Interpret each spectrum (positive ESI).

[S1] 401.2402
m_z=100.039 | rel_int=88 | annotation=C4H6NO2+; m_z=102.092 | rel_int=77 | annotation=C5H12NO+; m_z=120.081 | rel_int=51 | annotation=C8H10N+; m_z=129.102 | rel_int=40 | annotation=C6H13N2O+; m_z=143.118 | rel_int=98 | annotation=C7H15N2O+; m_z=154.086 | rel_int=92 | annotation=C8H12NO2+
m_z=156.077 | rel_int=53 | annotation=C6H10N3O2+; m_z=165.102 | rel_int=101 | annotation=C9H13N2O+; m_z=166.086 | rel_int=59 | annotation=C9H12NO2+; m_z=171.113 | rel_int=135 | annotation=C8H15N2O2+; m_z=171.149 | rel_int=41 | annotation=C9H19N2O+; m_z=183.113 | rel_int=85 | annotation=C9H15N2O2+
m_z=185.165 | rel_int=669 | annotation=C10H21N2O+; m_z=189.123 | rel_int=345 | annotation=C8H17N2O3+; m_z=199.144 | rel_int=42 | annotation=C10H19N2O2+; m_z=201.123 | rel_int=999 | annotation=C9H17N2O3+; m_z=202.126 | rel_int=46; m_z=203.139 | rel_int=50 | annotation=C9H19N2O3+
m_z=213.160 | rel_int=452 | annotation=C11H21N2O2+; m_z=229.155 | rel_int=94 | annotation=C11H21N2O3+; m_z=230.159 | rel_int=125; m_z=231.171 | rel_int=102 | annotation=C11H23N2O3+; m_z=253.166 | rel_int=45 | annotation=C12H21N4O2+; m_z=283.129 | rel_int=60 | annotation=C13H19N2O5+
m_z=284.197 | rel_int=64 | annotation=C14H26N3O3+; m_z=288.203 | rel_int=180; m_z=357.146 | rel_int=117; m_z=401.240 | rel_int=240 | annotation=C18H33N4O6+ precursor
Annotation: Ion formula probably C18H33N4O6+. Estimated probability 0.77. It comes off at 140 s.

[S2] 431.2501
m_z=102.055 | rel_int=122 | annotation=C4H8NO2+; m_z=116.071 | rel_int=72 | annotation=C5H10NO2+; m_z=129.102 | rel_int=44 | annotation=C6H13N2O+; m_z=132.102 | rel_int=168 | annotation=C6H14NO2+; m_z=143.118 | rel_int=513 | annotation=C7H15N2O+; m_z=157.134 | rel_int=87 | annotation=C8H17N2O+
m_z=159.077 | rel_int=54 | annotation=C6H11N2O3+; m_z=171.113 | rel_int=628 | annotation=C8H15N2O2+; m_z=183.113 | rel_int=60 | annotation=C9H15N2O2+; m_z=185.129 | rel_int=95 | annotation=C9H17N2O2+; m_z=185.165 | rel_int=131 | annotation=C10H21N2O+; m_z=187.071 | rel_int=233 | annotation=C7H11N2O4+
m_z=197.129 | rel_int=210 | annotation=C10H17N2O2+; m_z=201.123 | rel_int=161 | annotation=C9H17N2O3+; m_z=203.139 | rel_int=118 | annotation=C9H19N2O3+; m_z=213.160 | rel_int=119 | annotation=C11H21N2O2+; m_z=215.139 | rel_int=44 | annotation=C10H19N2O3+; m_z=219.134 | rel_int=135 | annotation=C9H19N2O4+
m_z=225.123 | rel_int=63 | annotation=C11H17N2O3+; m_z=227.103 | rel_int=46 | annotation=C10H15N2O4+; m_z=228.135 | rel_int=44 | annotation=C10H18N3O3+; m_z=229.118 | rel_int=198 | annotation=C10H17N2O4+; m_z=230.158 | rel_int=46; m_z=243.134 | rel_int=999 | annotation=C11H19N2O4+
m_z=247.129 | rel_int=77 | annotation=C10H19N2O5+; m_z=261.145 | rel_int=123 | annotation=C11H21N2O5+; m_z=300.156 | rel_int=237 | annotation=C13H22N3O5+; m_z=318.166 | rel_int=68 | annotation=C13H24N3O6+
Annotation: Likely formula C19H34N4O7 ([M+H]+, ion C19H35N4O7+). Estimated probability 0.88. It comes off at 140 s.

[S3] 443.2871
m_z=116.071 | rel_int=50 | annotation=C5H10NO2+; m_z=120.081 | rel_int=22; m_z=127.087 | rel_int=17; m_z=129.102 | rel_int=16; m_z=134.081 | rel_int=52 | annotation=C5H12NO3+; m_z=144.066 | rel_int=17
m_z=171.150 | rel_int=21; m_z=183.150 | rel_int=17; m_z=185.165 | rel_int=113 | annotation=C10H21N2O+; m_z=187.108 | rel_int=52 | annotation=C8H15N2O3+; m_z=199.108 | rel_int=19; m_z=199.181 | rel_int=25
m_z=201.123 | rel_int=66 | annotation=C9H17N2O3+; m_z=211.144 | rel_int=20; m_z=213.124 | rel_int=79 | annotation=C10H17N2O3+; m_z=213.160 | rel_int=40 | annotation=C11H21N2O2+; m_z=215.139 | rel_int=201 | annotation=C10H19N2O3+; m_z=217.119 | rel_int=48 | annotation=C9H17N2O4+
m_z=227.176 | rel_int=30; m_z=229.119 | rel_int=25; m_z=229.155 | rel_int=222 | annotation=C11H21N2O3+; m_z=230.159 | rel_int=25; m_z=231.134 | rel_int=999 | annotation=C10H19N2O4+; m_z=232.138 | rel_int=50
m_z=235.108 | rel_int=24; m_z=242.150 | rel_int=36; m_z=243.135 | rel_int=16; m_z=246.145 | rel_int=25
Annotation: Ion formula probably C21H39N4O6+. A better scan would help confirm this. Estimated probability 0.70. It comes off at 142 s.

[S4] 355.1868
m_z=120.081 | rel_int=70 | annotation=C8H10N+; m_z=132.102 | rel_int=25; m_z=139.087 | rel_int=50 | annotation=C7H11N2O+; m_z=162.055 | rel_int=27; m_z=166.123 | rel_int=25; m_z=167.082 | rel_int=88 | annotation=C8H11N2O2+
m_z=177.102 | rel_int=95 | annotation=C10H13N2O+; m_z=181.133 | rel_int=19; m_z=194.118 | rel_int=165 | annotation=C11H16NO2+; m_z=209.128 | rel_int=35; m_z=211.144 | rel_int=831 | annotation=C11H19N2O2+; m_z=212.128 | rel_int=116 | annotation=C11H18NO3+
m_z=212.148 | rel_int=50; m_z=221.129 | rel_int=127 | annotation=C12H17N2O2+; m_z=223.144 | rel_int=116 | annotation=C12H19N2O2+; m_z=225.087 | rel_int=21; m_z=235.108 | rel_int=60 | annotation=C12H15N2O3+; m_z=263.103 | rel_int=23
m_z=281.128 | rel_int=26; m_z=289.155 | rel_int=36; m_z=291.170 | rel_int=34; m_z=307.166 | rel_int=51 | annotation=C16H23N2O4+ loss of CH4O2; m_z=309.181 | rel_int=776 | annotation=C16H25N2O4+ loss of CH2O2; m_z=310.184 | rel_int=63
m_z=319.165 | rel_int=999 | annotation=C17H23N2O4+ loss of 2 H2O; m_z=320.169 | rel_int=89; m_z=337.176 | rel_int=161 | annotation=C17H25N2O5+ loss of H2O; m_z=355.186 | rel_int=938 | annotation=C17H27N2O6+ precursor
Annotation: [M+H]+ of C17H26N2O6; a weak lead is CC(C)CC1C(=O)N2CCCC2C2(O)OC(C(=O)O)(C(C)C)C(=O)N12 or something close to it. Estimated probability 0.50. It comes off at 144 s.
Candidates for C17H26N2O6 [M+H]+, with the chance of each: CC(C)CC1C(=O)N2CCCC2C2(O)OC(C(=O)O)(C(C)C)C(=O)N12 (0.27); none of these (0.73)

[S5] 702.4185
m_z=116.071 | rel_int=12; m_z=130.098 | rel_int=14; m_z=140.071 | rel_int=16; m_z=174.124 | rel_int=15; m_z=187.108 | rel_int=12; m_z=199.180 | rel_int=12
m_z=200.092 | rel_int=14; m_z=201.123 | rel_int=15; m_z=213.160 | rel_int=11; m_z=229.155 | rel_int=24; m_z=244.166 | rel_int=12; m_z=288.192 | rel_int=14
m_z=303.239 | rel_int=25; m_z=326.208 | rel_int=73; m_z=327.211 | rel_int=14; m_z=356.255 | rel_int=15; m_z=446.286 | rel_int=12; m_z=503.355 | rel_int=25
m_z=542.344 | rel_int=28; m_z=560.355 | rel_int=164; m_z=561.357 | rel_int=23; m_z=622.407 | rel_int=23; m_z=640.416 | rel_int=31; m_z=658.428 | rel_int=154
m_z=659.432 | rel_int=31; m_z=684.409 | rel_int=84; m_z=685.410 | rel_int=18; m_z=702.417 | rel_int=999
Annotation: Tentative formulas, best first: C34H60N3O12+, score 0.08. Neutral losses: H2O to 684.409, CO2 to 658.428. Low-mass fragments fit 174.124 C7H16N3O2+, 140.071 C7H10NO2+, 130.098 C5H12N3O+, 116.071 C5H10NO2+. It comes off at 146 s.

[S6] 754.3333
m_z=113.060 | rel_int=14; m_z=116.071 | rel_int=11; m_z=127.039 | rel_int=187 | annotation=C6H7O3+; m_z=128.042 | rel_int=16; m_z=129.055 | rel_int=80 | annotation=C6H9O3+; m_z=129.102 | rel_int=15
m_z=145.050 | rel_int=113 | annotation=C6H9O4+; m_z=159.065 | rel_int=199 | annotation=C7H11O4+; m_z=169.097 | rel_int=11; m_z=177.076 | rel_int=999 | annotation=C7H13O5+; m_z=178.079 | rel_int=37; m_z=197.129 | rel_int=12
m_z=211.145 | rel_int=13; m_z=245.113 | rel_int=12; m_z=280.180 | rel_int=12; m_z=314.170 | rel_int=17; m_z=361.140 | rel_int=11
Annotation: Likely formula C29H52O21 ([M+NH4]+, ion C29H56NO21+). Likely class: Organooxygen compounds. Estimated probability 0.81. It comes off at 147 s.
Candidates for C29H52O21 [M+NH4]+, with the chance of each: COC1C(CO)OC(OCC2OC(OC3C(CO)OC(C)C(O)C3O)C(O)C(O)C2OC2OC(CO)C(OC)C(O)C2OCCO)C(O)C1O (0.43); CCOC1C(CO)OC(OC2C(COC3OC(CO)C(OC4OC(CO)C(OCC)C(O)C4O)C(O)C3O)OC(OC)C(O)C2O)C(O)C1O (0.10); COC1OC(CO)C(OC2OC(CO)C(OC3OC(CO)C(OC4OC(CO)C(O)C(OC)C4O)C(OC)C3O)C(OC)C2O)C(OC)C1O (in silico) (0.05); none of these (0.42)

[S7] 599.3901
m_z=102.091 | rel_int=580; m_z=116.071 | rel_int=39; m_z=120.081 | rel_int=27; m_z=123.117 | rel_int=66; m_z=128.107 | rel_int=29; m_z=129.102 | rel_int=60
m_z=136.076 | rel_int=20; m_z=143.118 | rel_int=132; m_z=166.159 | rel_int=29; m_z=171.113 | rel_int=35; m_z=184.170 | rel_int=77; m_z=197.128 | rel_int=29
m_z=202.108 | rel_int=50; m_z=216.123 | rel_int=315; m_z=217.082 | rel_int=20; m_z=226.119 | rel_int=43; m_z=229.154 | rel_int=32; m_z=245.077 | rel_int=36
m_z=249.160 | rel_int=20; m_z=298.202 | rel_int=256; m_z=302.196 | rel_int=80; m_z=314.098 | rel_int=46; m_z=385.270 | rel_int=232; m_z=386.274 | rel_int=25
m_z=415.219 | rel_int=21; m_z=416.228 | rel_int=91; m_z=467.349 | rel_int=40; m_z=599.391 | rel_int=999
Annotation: Tentative formulas, best first: C31H55N2O9+, score 0.69. If C31H55N2O9+: peaks explained: 467.349 C26H47N2O5+, 416.228 C20H34NO8+, 385.270 C20H37N2O5+, 302.196 C15H28NO5+, 298.202 C16H28NO4+, 245.077 C9H13N2O6+, 229.154 C11H21N2O3+, 216.123 C10H18NO4+, 202.108 C9H16NO4+, 197.128 C10H17N2O2+, 184.170 C11H22NO+, 171.113 C8H15N2O2+, 166.159 C11H20N+, 143.118 C7H15N2O+, 129.102 C6H13N2O+, 128.107 C7H14NO+, 123.117 C9H15+, 120.081 C8H10N+, 116.071 C5H10NO2+, 102.091 C5H12NO+. It comes off at 147 s.

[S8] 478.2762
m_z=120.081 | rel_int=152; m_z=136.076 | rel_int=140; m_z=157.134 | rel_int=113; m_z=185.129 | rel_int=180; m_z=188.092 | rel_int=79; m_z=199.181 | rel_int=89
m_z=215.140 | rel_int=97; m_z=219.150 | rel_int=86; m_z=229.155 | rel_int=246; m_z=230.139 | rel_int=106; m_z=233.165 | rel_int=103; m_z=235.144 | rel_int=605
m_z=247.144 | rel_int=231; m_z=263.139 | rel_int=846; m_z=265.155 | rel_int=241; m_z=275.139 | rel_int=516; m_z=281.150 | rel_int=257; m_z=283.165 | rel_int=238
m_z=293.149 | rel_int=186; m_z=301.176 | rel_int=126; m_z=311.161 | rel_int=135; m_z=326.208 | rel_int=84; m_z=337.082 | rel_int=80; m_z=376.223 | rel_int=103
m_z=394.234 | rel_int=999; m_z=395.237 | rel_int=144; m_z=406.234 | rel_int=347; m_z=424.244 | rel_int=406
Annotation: Neutral losses: 3 H2O to 424.244. Low-mass fragments fit 157.134 C8H17N2O+, 136.076 C8H10NO+, 120.081 C8H10N+. Often a marker: 120.081 (phenylalanine immonium); isomers are possible. It comes off at 150 s.

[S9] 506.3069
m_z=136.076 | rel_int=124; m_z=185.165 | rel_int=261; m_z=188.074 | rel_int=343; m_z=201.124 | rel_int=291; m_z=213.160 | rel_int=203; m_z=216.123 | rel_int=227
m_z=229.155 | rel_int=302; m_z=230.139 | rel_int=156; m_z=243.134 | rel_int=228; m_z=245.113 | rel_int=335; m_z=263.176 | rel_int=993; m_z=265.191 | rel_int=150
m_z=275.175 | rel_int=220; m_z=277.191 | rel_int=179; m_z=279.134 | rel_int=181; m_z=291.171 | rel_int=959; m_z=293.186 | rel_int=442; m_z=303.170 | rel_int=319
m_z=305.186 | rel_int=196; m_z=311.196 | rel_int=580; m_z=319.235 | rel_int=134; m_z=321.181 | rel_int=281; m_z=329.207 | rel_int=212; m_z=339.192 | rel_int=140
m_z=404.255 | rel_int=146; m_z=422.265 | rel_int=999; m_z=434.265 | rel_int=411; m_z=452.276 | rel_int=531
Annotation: Neutral losses: 3 H2O to 452.276. Low-mass fragments fit 136.076 C8H10NO+. It comes off at 150 s.

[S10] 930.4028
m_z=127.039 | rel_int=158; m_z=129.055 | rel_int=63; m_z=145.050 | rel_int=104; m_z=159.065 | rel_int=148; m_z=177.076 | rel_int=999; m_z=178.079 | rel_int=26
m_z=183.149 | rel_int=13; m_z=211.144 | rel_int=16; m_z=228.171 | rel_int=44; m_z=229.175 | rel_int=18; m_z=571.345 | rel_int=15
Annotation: Low-mass fragments fit 159.065 C7H11O4+, 145.050 C6H9O4+, 129.055 C6H9O3+, 127.039 C6H7O3+. It comes off at 153 s.

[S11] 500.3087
m_z=102.091 | rel_int=75 | annotation=C5H12NO+; m_z=116.071 | rel_int=64 | annotation=C5H10NO2+; m_z=120.081 | rel_int=67 | annotation=C8H10N+; m_z=129.102 | rel_int=96 | annotation=C6H13N2O+; m_z=136.076 | rel_int=199 | annotation=C8H10NO+; m_z=145.061 | rel_int=67 | annotation=C5H9N2O3+
m_z=154.086 | rel_int=75 | annotation=C8H12NO2+; m_z=155.082 | rel_int=75 | annotation=C7H11N2O2+; m_z=156.077 | rel_int=119 | annotation=C6H10N3O2+; m_z=166.086 | rel_int=82 | annotation=C9H12NO2+; m_z=166.123 | rel_int=88 | annotation=C10H16NO+; m_z=173.056 | rel_int=61 | annotation=C6H9N2O4+
m_z=183.113 | rel_int=110 | annotation=C9H15N2O2+; m_z=183.149 | rel_int=76 | annotation=C10H19N2O+; m_z=185.128 | rel_int=92 | annotation=C9H17N2O2+; m_z=197.092 | rel_int=124 | annotation=C9H13N2O3+; m_z=201.124 | rel_int=365 | annotation=C9H17N2O3+; m_z=211.107 | rel_int=93 | annotation=C10H15N2O3+
m_z=211.144 | rel_int=105 | annotation=C11H19N2O2+; m_z=215.139 | rel_int=85 | annotation=C10H19N2O3+; m_z=228.170 | rel_int=86 | annotation=C11H22N3O2+; m_z=229.155 | rel_int=228 | annotation=C11H21N2O3+; m_z=243.170 | rel_int=145 | annotation=C12H23N2O3+; m_z=254.114 | rel_int=106 | annotation=C11H16N3O4+
m_z=300.192 | rel_int=999 | annotation=C14H26N3O4+; m_z=301.194 | rel_int=81; m_z=385.245 | rel_int=133 | annotation=C18H33N4O5+; m_z=500.308 | rel_int=372 | annotation=C23H42N5O7+ precursor
Annotation: Likely formula C23H41N5O7 ([M+H]+, ion C23H42N5O7+). Likely class: Macrolactams. A better scan would help confirm this. Estimated probability 0.84. It comes off at 155 s.

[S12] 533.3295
m_z=100.039 | rel_int=32; m_z=102.091 | rel_int=21; m_z=112.039 | rel_int=15; m_z=119.118 | rel_int=23; m_z=154.086 | rel_int=13; m_z=165.102 | rel_int=16
m_z=183.113 | rel_int=20; m_z=201.123 | rel_int=226 | annotation=C9H17N2O3+; m_z=202.127 | rel_int=13; m_z=215.103 | rel_int=999 | annotation=C9H15N2O4+; m_z=216.106 | rel_int=56; m_z=283.129 | rel_int=17
m_z=319.234 | rel_int=235 | annotation=C14H31N4O4+; m_z=320.237 | rel_int=22; m_z=333.213 | rel_int=43 | annotation=C14H29N4O5+; m_z=415.219 | rel_int=97 | annotation=C18H31N4O7+; m_z=416.222 | rel_int=12; m_z=533.329 | rel_int=351 | annotation=C23H45N6O8+ precursor
Annotation: Likely formula C23H44N6O8 ([M+H]+, ion C23H45N6O8+). Likely class: Fatty Acyls. Estimated probability 1.00. It comes off at 156 s.
Candidates for C23H44N6O8 [M+H]+, with the chance of each: NCCCCCN(O)C(=O)CCC(=O)NCCCCCN(O)C(=O)CCC(=O)NCCCCC[N+](=O)[O-] (0.30); NCCCCCN(O)C(=O)CCC(O)=NCCCCCN(O)C(=O)CCC(O)=NCCCCN(O)C=O (in silico) (0.04); none of these (0.66)

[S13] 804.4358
m_z=100.039 | rel_int=34; m_z=102.091 | rel_int=19; m_z=126.055 | rel_int=35; m_z=138.055 | rel_int=48 | annotation=C7H8NO2+; m_z=138.091 | rel_int=18; m_z=144.065 | rel_int=12
m_z=154.086 | rel_int=37; m_z=165.102 | rel_int=47 | annotation=C9H13N2O+; m_z=166.086 | rel_int=115 | annotation=C9H12NO2+; m_z=168.065 | rel_int=21; m_z=183.113 | rel_int=118 | annotation=C9H15N2O2+; m_z=184.097 | rel_int=12
m_z=186.076 | rel_int=30; m_z=201.123 | rel_int=698 | annotation=C9H17N2O3+; m_z=202.127 | rel_int=31; m_z=204.087 | rel_int=44 | annotation=C8H14NO5+; m_z=219.134 | rel_int=43 | annotation=C9H19N2O4+; m_z=283.129 | rel_int=107 | annotation=C13H19N2O5+
m_z=301.140 | rel_int=74; m_z=307.096 | rel_int=17; m_z=319.234 | rel_int=30; m_z=383.230 | rel_int=24; m_z=401.240 | rel_int=999; m_z=402.243 | rel_int=97
m_z=419.250 | rel_int=23; m_z=483.245 | rel_int=20; m_z=601.356 | rel_int=720 | annotation=C27H49N6O9+; m_z=602.359 | rel_int=134
Annotation: Likely formula C35H61N7O14 ([M+H]+, ion C35H62N7O14+). Estimated probability 0.82. It comes off at 157 s.
Candidates for C35H61N7O14 [M+H]+, with the chance of each: CC(=O)NC1C(ON2CCCCCNC(=O)CCC(=O)N(O)CCCCCNC(=O)CCC(=O)N(O)CCCCCNC(=O)CCC2=O)OC(CO)C(O)C1O (in silico) (0.12); none of these (0.88)

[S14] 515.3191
m_z=102.091 | rel_int=72 | annotation=C5H12NO+; m_z=115.087 | rel_int=70 | annotation=C5H11N2O+; m_z=131.118 | rel_int=24; m_z=159.077 | rel_int=26; m_z=183.149 | rel_int=326 | annotation=C10H19N2O+; m_z=209.129 | rel_int=31
m_z=211.144 | rel_int=449 | annotation=C11H19N2O2+; m_z=212.148 | rel_int=30; m_z=227.139 | rel_int=39; m_z=228.171 | rel_int=999 | annotation=C11H22N3O2+; m_z=229.156 | rel_int=26; m_z=229.174 | rel_int=53
m_z=242.150 | rel_int=81 | annotation=C11H20N3O3+; m_z=266.150 | rel_int=26; m_z=270.145 | rel_int=27; m_z=288.155 | rel_int=79 | annotation=C12H22N3O5+; m_z=312.192 | rel_int=30; m_z=313.151 | rel_int=99 | annotation=C13H21N4O5+
m_z=322.213 | rel_int=54 | annotation=C17H28N3O3+; m_z=339.239 | rel_int=71; m_z=356.218 | rel_int=35; m_z=367.198 | rel_int=44 | annotation=C17H27N4O5+; m_z=385.208 | rel_int=44 | annotation=C17H29N4O6+; m_z=398.240 | rel_int=44 | annotation=C18H32N5O5+
m_z=408.224 | rel_int=27; m_z=426.235 | rel_int=38; m_z=480.282 | rel_int=92 | annotation=C23H38N5O6+ loss of H2O + NH3; m_z=498.291 | rel_int=37
Annotation: Likely formula C23H42N6O7 ([M+H]+, ion C23H43N6O7+). Likely class: Polypeptides. Estimated probability 0.82. It comes off at 161 s.

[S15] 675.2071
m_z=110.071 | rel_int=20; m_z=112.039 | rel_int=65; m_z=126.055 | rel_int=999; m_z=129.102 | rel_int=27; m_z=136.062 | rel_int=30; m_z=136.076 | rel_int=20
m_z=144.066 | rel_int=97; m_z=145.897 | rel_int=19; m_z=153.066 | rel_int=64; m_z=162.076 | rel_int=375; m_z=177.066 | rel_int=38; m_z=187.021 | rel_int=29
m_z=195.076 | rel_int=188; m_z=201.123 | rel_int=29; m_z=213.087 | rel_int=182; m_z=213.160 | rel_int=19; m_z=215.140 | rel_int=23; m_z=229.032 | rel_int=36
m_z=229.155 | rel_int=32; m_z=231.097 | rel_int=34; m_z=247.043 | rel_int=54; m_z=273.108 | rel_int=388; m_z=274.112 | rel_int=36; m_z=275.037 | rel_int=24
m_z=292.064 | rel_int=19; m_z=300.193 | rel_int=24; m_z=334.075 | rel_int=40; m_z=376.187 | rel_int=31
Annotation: Low-mass fragments fit 162.076 C6H12NO4+, 153.066 C7H9N2O2+, 144.066 C6H10NO3+, 126.055 C6H8NO2+, 112.039 C5H6NO2+. It comes off at 161 s.

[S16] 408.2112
m_z=102.055 | rel_int=27; m_z=120.081 | rel_int=544 | annotation=C8H10N+; m_z=121.084 | rel_int=26; m_z=129.066 | rel_int=97 | annotation=C5H9N2O2+; m_z=131.118 | rel_int=16; m_z=132.081 | rel_int=17
m_z=132.102 | rel_int=17; m_z=166.086 | rel_int=846 | annotation=C9H12NO2+; m_z=167.090 | rel_int=60; m_z=170.117 | rel_int=24; m_z=175.087 | rel_int=19; m_z=177.102 | rel_int=18
m_z=187.087 | rel_int=36; m_z=197.128 | rel_int=507 | annotation=C10H17N2O2+; m_z=198.132 | rel_int=28; m_z=199.181 | rel_int=51 | annotation=C11H23N2O+; m_z=205.097 | rel_int=34; m_z=215.139 | rel_int=999 | annotation=C10H19N2O3+
m_z=216.143 | rel_int=62; m_z=225.124 | rel_int=112 | annotation=C11H17N2O3+; m_z=231.113 | rel_int=15; m_z=233.165 | rel_int=32; m_z=242.150 | rel_int=35; m_z=243.134 | rel_int=83 | annotation=C11H19N2O4+
m_z=249.123 | rel_int=15; m_z=276.134 | rel_int=19; m_z=279.171 | rel_int=26; m_z=349.086 | rel_int=26
Annotation: [M+H]+ of C20H29N3O6; a weak lead is Glu-Ile-Phe, CCC(C)C(NC(=O)C(N)CCC(=O)O)C(=O)NC(Cc1ccccc1)C(=O)O or something close to it. Likely class: Polypeptides. Estimated probability 0.52. It comes off at 163 s.
Candidates for C20H29N3O6 [M+H]+, with the chance of each: Glu-Leu-Phe, CC(C)CC(NC(=O)C(N)CCC(=O)O)C(=O)NC(Cc1ccccc1)C(=O)O (0.30); Glu-Ile-Phe, CCC(C)C(NC(=O)C(N)CCC(=O)O)C(=O)NC(Cc1ccccc1)C(=O)O (0.28); none of these (0.42)

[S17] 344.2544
m_z=132.102 | rel_int=25; m_z=185.165 | rel_int=999 | annotation=C10H21N2O+; m_z=186.168 | rel_int=54; m_z=199.181 | rel_int=73 | annotation=C11H23N2O+; m_z=213.160 | rel_int=299 | annotation=C11H21N2O2+; m_z=214.163 | rel_int=19
m_z=227.175 | rel_int=18; m_z=231.170 | rel_int=60 | annotation=C11H23N2O3+; m_z=245.186 | rel_int=104 | annotation=C12H25N2O3+ loss of C5H9NO
Annotation: [M+H]+ of C17H33N3O4; a weak lead is Ile-Val-Leu, CCC(C)C(N)C(=O)NC(C(=O)NC(CC(C)C)C(=O)O)C(C)C or something close to it. Likely class: Polypeptides. Estimated probability 0.51. It comes off at 164 s.

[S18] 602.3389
m_z=100.039 | rel_int=36; m_z=154.087 | rel_int=27; m_z=165.102 | rel_int=38; m_z=166.086 | rel_int=199 | annotation=C9H12NO2+; m_z=168.102 | rel_int=21; m_z=169.134 | rel_int=46 | annotation=C9H17N2O+
m_z=183.113 | rel_int=36; m_z=183.149 | rel_int=340 | annotation=C10H19N2O+; m_z=184.097 | rel_int=999 | annotation=C9H14NO3+; m_z=185.100 | rel_int=51; m_z=201.123 | rel_int=503 | annotation=C9H17N2O3+; m_z=202.127 | rel_int=31
m_z=211.144 | rel_int=393 | annotation=C11H19N2O2+; m_z=212.148 | rel_int=22; m_z=217.137 | rel_int=54; m_z=219.134 | rel_int=240 | annotation=C9H19N2O4+; m_z=245.132 | rel_int=28; m_z=261.145 | rel_int=78 | annotation=C11H21N2O5+
m_z=283.129 | rel_int=389 | annotation=C13H19N2O5+; m_z=284.131 | rel_int=28; m_z=301.140 | rel_int=385 | annotation=C13H21N2O6+; m_z=302.143 | rel_int=32; m_z=358.197 | rel_int=395 | annotation=C16H28N3O6+; m_z=359.201 | rel_int=42
m_z=401.240 | rel_int=90; m_z=402.243 | rel_int=23; m_z=419.250 | rel_int=195 | annotation=C18H35N4O7+; m_z=501.257 | rel_int=36
Annotation: [M+H]+ of C27H47N5O10; a weak lead is O=C1CCC(=O)N(O)CCCCCNC(=O)CCC(=O)N(O)CCCCCOC(=O)CCC(=O)N(O)CCCCCN1 or something close to it. Estimated probability 0.51. It comes off at 166 s.
Candidates for C27H47N5O10 [M+H]+, with the chance of each: O=C1CCC(=O)N(O)CCCCCNC(=O)CCC(=O)N(O)CCCCCOC(=O)CCC(=O)N(O)CCCCCN1 (0.28); none of these (0.72)

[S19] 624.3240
m_z=120.081 | rel_int=31 | annotation=C8H10N+; m_z=136.076 | rel_int=19 | annotation=C8H10NO+; m_z=201.124 | rel_int=95 | annotation=C9H17N2O3+; m_z=207.113 | rel_int=34 | annotation=C11H15N2O2+; m_z=215.139 | rel_int=46 | annotation=C10H19N2O3+; m_z=221.092 | rel_int=34 | annotation=C11H13N2O3+
m_z=223.106 | rel_int=21 | annotation=C9H16N2NaO3+; m_z=224.090 | rel_int=36 | annotation=C9H15NNaO4+; m_z=229.118 | rel_int=56 | annotation=C10H17N2O4+; m_z=235.108 | rel_int=262 | annotation=C12H15N2O3+; m_z=236.111 | rel_int=18; m_z=247.129 | rel_int=41 | annotation=C10H19N2O5+
m_z=263.103 | rel_int=162 | annotation=C13H15N2O4+; m_z=264.106 | rel_int=23; m_z=297.161 | rel_int=18; m_z=323.206 | rel_int=49; m_z=324.190 | rel_int=58 | annotation=C14H27N3NaO4+; m_z=360.119 | rel_int=31 | annotation=C17H21NaO7+•
m_z=364.151 | rel_int=19 | annotation=C17H22N3O6+; m_z=378.130 | rel_int=234 | annotation=C17H23NaO8+•; m_z=379.132 | rel_int=29; m_z=423.222 | rel_int=69; m_z=424.205 | rel_int=143; m_z=523.239 | rel_int=21
m_z=524.306 | rel_int=274; m_z=525.309 | rel_int=42; m_z=606.312 | rel_int=38 | annotation=C27H45N5NaO9+ loss of H2O; m_z=624.322 | rel_int=999 | annotation=C27H47N5NaO10+ precursor
Annotation: Likely formula C27H47N5O10 ([M+Na]+, ion C27H47N5NaO10+). A better scan would help confirm this. Estimated probability 0.79. It comes off at 168 s.
Candidates for C27H47N5O10 [M+Na]+, with the chance of each: O=C1CCC(=O)N(O)CCCCCNC(=O)CCC(=O)N(O)CCCCCOC(=O)CCC(=O)N(O)CCCCCN1 (0.33); none of these (0.67)

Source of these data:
Acquired on: Q Exactive
Method: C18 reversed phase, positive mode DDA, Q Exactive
Run type: pooled QC
Project: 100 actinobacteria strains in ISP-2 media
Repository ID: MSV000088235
